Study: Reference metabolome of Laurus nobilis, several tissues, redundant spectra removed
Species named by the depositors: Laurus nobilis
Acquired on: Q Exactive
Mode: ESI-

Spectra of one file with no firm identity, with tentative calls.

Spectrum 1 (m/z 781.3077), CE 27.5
61.9883	34
149.0244	35	C8H5O3-
150.0323	82	C8H6O3-•
165.0557	73	C9H9O3-
195.0663	56	C10H11O4-
341.1029	27
343.1184	45
344.1259	42
359.1499	100	C20H23O6-
371.1497	61
Ion formula probably C41H49O15-.

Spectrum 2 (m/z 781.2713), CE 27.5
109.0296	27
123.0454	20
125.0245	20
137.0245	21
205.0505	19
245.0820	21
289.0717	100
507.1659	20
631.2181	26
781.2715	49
Fragments with one fitting formula: 137.0245 C7H5O3-, 125.0245 C6H5O3-, 123.0454 C7H7O2-, 109.0296 C6H5O2-. Commonly read as 137.0245 (hydroxybenzoate), though other structures fit. No confident formula. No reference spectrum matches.

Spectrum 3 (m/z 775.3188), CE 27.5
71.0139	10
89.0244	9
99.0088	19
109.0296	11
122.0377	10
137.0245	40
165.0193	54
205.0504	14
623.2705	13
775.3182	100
Fragments with one fitting formula: 165.0193 C8H5O4-, 137.0245 C7H5O3-, 109.0296 C6H5O2-, 99.0088 C4H3O3-, 89.0244 C3H5O3-, 71.0139 C3H3O2-. Commonly read as 137.0245 (hydroxybenzoate), 89.0244 (lactate), though other structures fit. No confident formula. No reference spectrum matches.

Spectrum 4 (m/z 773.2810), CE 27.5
61.9884	10
133.0296	13	C8H5O2-
134.0375	81	C8H6O2-•
135.0455	33	C8H7O2-
160.0167	25
161.0246	13	C9H5O3-
175.0401	18	C10H7O3-
179.0351	19	C9H7O4-
193.0506	30	C10H9O4-
773.2810	100	precursor
Ion formula probably C42H45O14-.

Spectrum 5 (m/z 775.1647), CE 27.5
109.0295	31	C6H5O2-
123.0454	28	C7H7O2-
125.0246	65	C6H5O3-
151.0400	22	C8H7O3-
245.0452	23
269.0454	100	C15H9O5-
289.0718	80	C15H13O6-
407.0766	90	C16H20ClO10-
425.0877	52
739.1867	51
Ion formula probably C36H36ClO17-.

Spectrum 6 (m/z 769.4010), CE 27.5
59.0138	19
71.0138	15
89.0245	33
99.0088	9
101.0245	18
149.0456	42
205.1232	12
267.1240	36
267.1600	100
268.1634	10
Fragments with one fitting formula: 101.0245 C4H5O3-, 99.0088 C4H3O3-, 89.0245 C3H5O3-, 71.0138 C3H3O2-, 59.0138 C2H3O2-. Commonly read as 89.0245 (lactate), though other structures fit. No confident formula. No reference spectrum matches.

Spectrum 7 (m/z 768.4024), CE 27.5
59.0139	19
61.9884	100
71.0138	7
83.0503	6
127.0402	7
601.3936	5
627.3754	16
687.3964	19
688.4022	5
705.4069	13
Fragments with one fitting formula: 127.0402 C6H7O3-, 83.0503 C5H7O-, 71.0138 C3H3O2-, 59.0139 C2H3O2-. No confident formula. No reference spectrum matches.

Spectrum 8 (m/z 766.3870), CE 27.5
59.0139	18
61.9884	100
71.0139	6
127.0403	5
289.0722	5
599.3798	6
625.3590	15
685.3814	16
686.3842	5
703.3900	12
Fragments with one fitting formula: 127.0403 C6H7O3-, 71.0139 C3H3O2-, 59.0139 C2H3O2-. No confident formula. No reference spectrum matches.

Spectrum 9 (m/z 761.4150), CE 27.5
61.9882	8
71.0138	7	C3H3O2-
78.9859	7	CH3O2S-
79.9573	13
80.9652	81	HO3S-
94.9810	16	CH3O3S-
152.9856	7
164.9863	15	C4H5O5S-
225.0072	22	C6H9O7S-
761.4131	100	precursor
A weak lead: SQDG 29:3;O, C38H66O13S, [M-H]-.

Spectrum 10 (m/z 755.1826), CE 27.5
109.0296	29	C6H5O2-
125.0246	80	C6H5O3-
137.0244	27	C7H5O3-
177.0192	24	C9H5O4-
245.0455	29	C13H9O5-
255.0299	27
269.0454	79	C15H9O5-
305.0667	94	C15H13O7-
423.0720	100	C22H15O9-
755.1846	22	precursor
Ion formula probably C36H35O18-.

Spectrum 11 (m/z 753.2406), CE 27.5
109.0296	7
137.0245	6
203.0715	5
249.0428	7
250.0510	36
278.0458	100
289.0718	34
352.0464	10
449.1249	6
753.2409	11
Fragments with one fitting formula: 137.0245 C7H5O3-, 109.0296 C6H5O2-. No confident formula. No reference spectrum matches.

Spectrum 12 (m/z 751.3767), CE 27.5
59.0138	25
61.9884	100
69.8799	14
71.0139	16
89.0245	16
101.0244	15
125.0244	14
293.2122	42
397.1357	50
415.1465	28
Fragments with one fitting formula: 125.0244 C6H5O3-, 101.0244 C4H5O3-, 89.0245 C3H5O3-, 71.0139 C3H3O2-, 59.0138 C2H3O2-. Commonly read as 89.0245 (lactate), though other structures fit. Tentative formulas, best first: C48H51N2O6- 0.09. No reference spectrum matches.

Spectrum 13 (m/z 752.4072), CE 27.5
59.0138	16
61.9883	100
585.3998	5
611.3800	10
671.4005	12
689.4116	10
Fragments with one fitting formula: 59.0138 C2H3O2-. Tentative formulas, best first: C48H54N3O5- 0.22. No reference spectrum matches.

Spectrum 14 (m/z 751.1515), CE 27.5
125.0246	67	C6H5O3-
137.0245	41	C7H5O3-
163.0038	82
165.0193	32	C8H5O4-
289.0719	49	C15H13O6-
407.0771	33	C22H15O8-
425.0883	33	C22H17O9-
463.0670	100	C24H15O10-
465.0825	33	C24H17O10-
615.1159	41	C32H23O13-
Ion formula probably C36H31O18-.

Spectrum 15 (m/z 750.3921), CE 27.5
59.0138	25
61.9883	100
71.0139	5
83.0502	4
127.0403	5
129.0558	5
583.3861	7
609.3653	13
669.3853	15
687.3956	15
Fragments with one fitting formula: 127.0403 C6H7O3-, 59.0138 C2H3O2-. Tentative formulas, best first: C39H62NO9P2- 0.15. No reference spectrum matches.
